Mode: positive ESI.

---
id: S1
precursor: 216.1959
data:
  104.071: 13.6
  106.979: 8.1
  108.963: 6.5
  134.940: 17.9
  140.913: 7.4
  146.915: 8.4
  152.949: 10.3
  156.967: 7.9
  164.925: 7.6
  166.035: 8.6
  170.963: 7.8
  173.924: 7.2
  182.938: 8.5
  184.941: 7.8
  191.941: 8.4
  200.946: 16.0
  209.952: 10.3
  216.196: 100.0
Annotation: Tentative composition C12H26NO2+. tR 239 s.

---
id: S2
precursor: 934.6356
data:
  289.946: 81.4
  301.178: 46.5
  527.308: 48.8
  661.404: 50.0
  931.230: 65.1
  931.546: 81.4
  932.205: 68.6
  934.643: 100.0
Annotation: Tentative composition C56H88NO10+. Another ion of the same compound would help confirm this. tR 692 s.

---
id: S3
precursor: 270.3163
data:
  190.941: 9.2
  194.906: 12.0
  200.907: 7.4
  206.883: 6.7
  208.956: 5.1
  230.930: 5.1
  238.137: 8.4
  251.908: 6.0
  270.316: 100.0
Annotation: Tentative composition C18H40N+. tR 496 s.

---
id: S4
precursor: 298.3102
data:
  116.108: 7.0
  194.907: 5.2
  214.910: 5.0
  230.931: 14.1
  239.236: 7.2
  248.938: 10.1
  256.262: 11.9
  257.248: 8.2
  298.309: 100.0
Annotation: Tentative composition C19H40NO+. tR 622 s.

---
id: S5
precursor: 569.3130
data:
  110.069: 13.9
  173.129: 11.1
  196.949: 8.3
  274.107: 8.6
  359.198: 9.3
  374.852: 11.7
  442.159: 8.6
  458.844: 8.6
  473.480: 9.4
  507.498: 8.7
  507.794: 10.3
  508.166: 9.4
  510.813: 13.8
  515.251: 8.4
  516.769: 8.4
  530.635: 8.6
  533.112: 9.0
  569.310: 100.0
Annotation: Tentative composition C24H50NaO13+. Another ion of the same compound would help confirm this. tR 211 s.

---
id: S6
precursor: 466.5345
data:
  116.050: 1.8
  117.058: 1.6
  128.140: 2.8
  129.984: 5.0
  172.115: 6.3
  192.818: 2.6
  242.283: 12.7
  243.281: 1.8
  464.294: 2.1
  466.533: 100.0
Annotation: Tentative composition C32H68N+. tR 743 s.

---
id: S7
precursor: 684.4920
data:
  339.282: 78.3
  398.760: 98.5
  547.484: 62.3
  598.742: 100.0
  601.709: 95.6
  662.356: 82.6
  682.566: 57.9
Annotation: Tentative composition C36H72NNaO7P+. A better scan would help confirm this. tR 619 s.

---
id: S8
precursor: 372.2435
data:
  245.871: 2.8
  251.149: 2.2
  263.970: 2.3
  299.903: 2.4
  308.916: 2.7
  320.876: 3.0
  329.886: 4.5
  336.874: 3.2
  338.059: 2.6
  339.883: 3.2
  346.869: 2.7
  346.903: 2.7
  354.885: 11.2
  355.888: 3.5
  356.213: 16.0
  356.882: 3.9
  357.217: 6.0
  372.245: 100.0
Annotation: Tentatively Gentian violet cation, CN(C)c1ccc(C(=C2C=CC(=[N+](C)C)C=C2)c2ccc(N(C)C)cc2)cc1 (C25H30N3, [M]+). tR 337 s.

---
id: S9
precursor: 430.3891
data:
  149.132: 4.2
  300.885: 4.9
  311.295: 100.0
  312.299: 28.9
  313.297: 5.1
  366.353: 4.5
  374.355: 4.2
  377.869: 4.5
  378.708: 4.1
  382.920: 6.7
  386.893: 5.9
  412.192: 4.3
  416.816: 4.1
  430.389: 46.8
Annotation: [M]+ of C25H52NO4; a weak lead is bis(2-hydroxyethyl)-methyl-(2-octadecanoyloxyethyl)azanium, CCCCCCCCCCCCCCCCCC(=O)OCC[N+](C)(CCO)CCO or something close to it. tR 511 s.
Peaks: 430.389: precursor; 311.295: C20H39O2+; 149.132: C11H17+
Structure candidates, most likely first: bis(2-hydroxyethyl)-methyl-(2-octadecanoyloxyethyl)azanium, CCCCCCCCCCCCCCCCCC(=O)OCC[N+](C)(CCO)CCO as [M]+ (58%); 2-(2-prop-2-enoxyethoxy)ethyl octadecanoate, C=CCOCCOCCOC(=O)CCCCCCCCCCCCCCCCC as [M+NH4]+ (4%); 2-[2-[2-(methylamino)ethoxy]ethoxy]ethyl octadecanoate, CCCCCCCCCCCCCCCCCC(=O)OCCOCCOCCNC as [M+H]+ (3%); not listed (35%)

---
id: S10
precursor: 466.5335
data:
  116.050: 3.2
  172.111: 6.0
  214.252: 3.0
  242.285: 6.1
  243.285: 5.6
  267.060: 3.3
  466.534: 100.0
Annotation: Composition C32H68N+; not identified further. tR 711 s.

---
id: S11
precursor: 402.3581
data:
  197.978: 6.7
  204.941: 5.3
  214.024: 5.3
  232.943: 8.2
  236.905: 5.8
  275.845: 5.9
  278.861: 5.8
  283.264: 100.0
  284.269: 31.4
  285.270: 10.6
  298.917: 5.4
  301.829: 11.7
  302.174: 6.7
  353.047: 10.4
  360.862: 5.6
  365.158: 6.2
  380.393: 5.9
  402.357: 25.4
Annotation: Tentative composition C23H48NO4+. tR 450 s.
Peaks: 402.357: precursor; 283.264: C18H35O2+

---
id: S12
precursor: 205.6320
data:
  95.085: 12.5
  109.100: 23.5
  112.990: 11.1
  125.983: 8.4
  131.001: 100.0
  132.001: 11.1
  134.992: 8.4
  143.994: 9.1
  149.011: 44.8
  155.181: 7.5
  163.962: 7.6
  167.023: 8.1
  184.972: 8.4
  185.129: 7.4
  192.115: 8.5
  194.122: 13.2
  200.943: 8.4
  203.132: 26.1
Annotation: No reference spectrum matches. Formula: undetermined. tR 554 s.

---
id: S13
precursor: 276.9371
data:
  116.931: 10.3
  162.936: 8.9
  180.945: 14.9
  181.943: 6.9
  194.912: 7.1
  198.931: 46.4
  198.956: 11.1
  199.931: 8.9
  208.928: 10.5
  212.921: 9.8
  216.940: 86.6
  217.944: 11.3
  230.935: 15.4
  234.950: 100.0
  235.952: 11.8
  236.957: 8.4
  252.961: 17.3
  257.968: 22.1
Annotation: Reads as inorganic or metal-containing ion. tR 451 s.

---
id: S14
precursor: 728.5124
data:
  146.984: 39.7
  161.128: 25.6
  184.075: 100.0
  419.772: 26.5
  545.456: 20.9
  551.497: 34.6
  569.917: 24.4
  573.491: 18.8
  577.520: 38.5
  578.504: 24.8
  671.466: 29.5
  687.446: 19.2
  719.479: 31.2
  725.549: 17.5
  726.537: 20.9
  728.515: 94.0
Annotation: Tentative composition C38H76NNaO8P+. Another ion of the same compound would help confirm this. tR 622 s.
Peaks: 728.515: precursor; 671.466: C35H69NaO8P+ (C3H7N lost); 146.984: C4H4O4P+

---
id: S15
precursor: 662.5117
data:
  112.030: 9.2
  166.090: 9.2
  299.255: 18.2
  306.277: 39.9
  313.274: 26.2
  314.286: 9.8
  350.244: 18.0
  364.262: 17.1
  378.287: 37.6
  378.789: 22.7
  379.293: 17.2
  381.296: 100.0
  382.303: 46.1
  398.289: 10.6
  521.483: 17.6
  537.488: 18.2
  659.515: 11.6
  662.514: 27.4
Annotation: Tentative composition C36H73NO7P+. tR 603 s.

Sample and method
Instrument: maXis
Preparation in this study: Tooth scrapings extracted with 2:1:1 methanol-acetonitrile-water, sonicated, dried, redissolved in 80% methanol; UPLC Kinetex C18, maXis Q-TOF, positive ESI, m/z 50-2000, data-dependent MS/MS.
Method: C18 reversed-phase UPLC, maXis Q-TOF, positive ESI
Clinical group: chronic periodontitis
Time: baseline (visit 1)
Data set: Periodontitis
